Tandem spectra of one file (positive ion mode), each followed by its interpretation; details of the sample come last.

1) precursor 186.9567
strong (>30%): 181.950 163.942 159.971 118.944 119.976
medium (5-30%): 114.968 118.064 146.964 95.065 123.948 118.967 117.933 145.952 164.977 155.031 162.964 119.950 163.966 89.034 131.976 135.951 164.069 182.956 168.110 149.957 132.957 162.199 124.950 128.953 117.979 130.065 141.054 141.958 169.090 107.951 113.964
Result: Reads as inorganic or metal-containing ion. This scan alone may not settle the call. RT = 0.5 min

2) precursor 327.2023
strong (>30%): 89.060 [C4H9O2+] 133.086 [C6H13O3+] 177.112 [C8H17O4+] 327.202 [C14H31O8+ precursor]
medium (5-30%): 103.036 283.171 90.064 134.086 91.053 110.059 311.133 265.125 239.149 [C10H23O6+] 107.072 [C4H11O3+] 278.004 179.988 196.058
weak (<5%): 160.073 225.932 131.068 144.964 135.087 104.044 122.085 184.043 231.144 243.925 325.182 87.048 195.127 81.037 173.023 215.020 291.932 310.185 161.094
Result: Tentatively heptaethylene glycol, OCCOCCOCCOCCOCCOCCOCCO (C14H30O8, [M+H]+). This scan alone may not settle the call. RT = 0.6 min.
Ranked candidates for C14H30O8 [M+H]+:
62% heptaethylene glycol, OCCOCCOCCOCCOCCOCCOCCO
38% other

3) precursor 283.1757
strong (>30%): 89.060 [C4H9O2+] 133.087 [C6H13O3+]
medium (5-30%): 283.180 177.115 136.065 238.098 107.072 [C4H11O3+] 196.989 195.126 218.119 265.135 266.169 225.089 83.050 [C5H7O+] 218.068 221.020 122.068 215.031 239.141
weak (<5%): 81.071 [C6H9+] 186.075 151.109 137.058 159.095 204.010 268.046 107.047 123.116 [C9H15+] 261.050 221.989 253.952 176.148 272.818 281.151 95.084 164.154
Result: Tentatively Hexaethylene glycol, OCCOCCOCCOCCOCCOCCO (C12H26O7, [M+H]+). Likely class: Organooxygen compounds. RT = 0.6 min.
Ranked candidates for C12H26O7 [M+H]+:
56% Hexaethylene glycol, OCCOCCOCCOCCOCCOCCO
44% other

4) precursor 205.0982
strong (>30%): 188.071 [C11H10NO2+] 146.061 [C9H8NO+]
medium (5-30%): 118.064 143.074 [C10H9N+•] 205.098 [C11H13N2O2+ precursor] 189.073 132.081 [C9H10N+ from *Cc1c[nH]c2ccccc12]
weak (<5%): 115.053 117.071 [C9H9+] 171.065 130.065 149.012 144.076
Result: Likely Tryptophan, NC(Cc1c[nH]c2ccccc12)C(=O)O (C11H12N2O2, [M+H]+). Likely class: Indoles and derivatives. This scan alone may not settle the call. RT = 0.6 min.
Ranked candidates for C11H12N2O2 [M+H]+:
79% Tryptophan, NC(Cc1c[nH]c2ccccc12)C(=O)O
21% other

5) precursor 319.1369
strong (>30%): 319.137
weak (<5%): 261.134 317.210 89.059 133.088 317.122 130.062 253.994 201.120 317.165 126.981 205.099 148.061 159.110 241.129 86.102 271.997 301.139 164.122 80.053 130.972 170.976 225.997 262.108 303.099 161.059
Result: Tentative composition C12H24NaO8+. RT = 0.6 min

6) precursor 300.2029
strong (>30%): 283.178 [C12H27O7+] 133.085 [C6H13O3+] 89.060 [C4H9O2+] 177.112
medium (5-30%): 87.044 [C4H7O2+] 195.123 [C8H19O5+] 239.148 [C10H23O6+] 83.089 97.111 235.086 95.048 121.024 221.137 172.994 183.053 242.985 284.182 159.972 91.075 [C4H11O2+] 115.076 [C6H11O2+] 147.111 182.043 212.856 217.020 235.049 234.067 284.213 131.069 186.017 253.252 255.101 270.169 96.977 257.234 82.030 90.063
Result: Tentatively Hexaethylene glycol, OCCOCCOCCOCCOCCOCCO (C12H26O7, [M+NH4]+). RT = 0.7 min.
Ranked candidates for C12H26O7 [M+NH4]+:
56% Hexaethylene glycol, OCCOCCOCCOCCOCCOCCO
44% other

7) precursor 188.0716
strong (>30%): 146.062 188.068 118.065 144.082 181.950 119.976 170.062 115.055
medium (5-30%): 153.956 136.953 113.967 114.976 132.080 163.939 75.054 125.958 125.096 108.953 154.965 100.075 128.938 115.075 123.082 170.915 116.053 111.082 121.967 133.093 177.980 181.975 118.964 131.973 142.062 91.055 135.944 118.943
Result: Neutral losses: H2O to 170.062, C2H2O to 146.062, CO2 to 144.082. Ranked ion formulas (unconfirmed): C11H10NO2+, score 0.91. Assuming C11H10NO2+: main product ions: 170.062 C11H8NO+, 146.062 C9H8NO+, 144.082 C10H10N+, 132.080 C9H10N+, 118.065 C8H8N+, 115.055 C9H7+, 91.055 C7H7+. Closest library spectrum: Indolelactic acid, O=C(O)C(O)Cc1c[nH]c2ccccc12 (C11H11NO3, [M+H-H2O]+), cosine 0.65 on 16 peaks; too weak to name it. RT = 0.7 min

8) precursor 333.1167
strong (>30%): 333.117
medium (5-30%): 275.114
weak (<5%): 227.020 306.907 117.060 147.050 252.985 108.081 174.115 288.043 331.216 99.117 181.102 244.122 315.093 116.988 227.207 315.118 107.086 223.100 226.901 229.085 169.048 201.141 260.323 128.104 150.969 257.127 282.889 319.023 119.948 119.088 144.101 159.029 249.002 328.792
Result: Fragments with one fitting formula: 108.081 C7H10N+, 107.086 C8H11+, 99.117 C7H15+. No confident formula. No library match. RT = 0.7 min

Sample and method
Species: Homo sapiens
Acquired on: maXis
Preparation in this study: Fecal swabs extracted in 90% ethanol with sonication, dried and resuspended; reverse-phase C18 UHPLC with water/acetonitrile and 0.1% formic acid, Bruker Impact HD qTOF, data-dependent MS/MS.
This injection: material: feces (swab extract); extract: 90% ethanol
Dataset: AMG 500 09202016
Tags: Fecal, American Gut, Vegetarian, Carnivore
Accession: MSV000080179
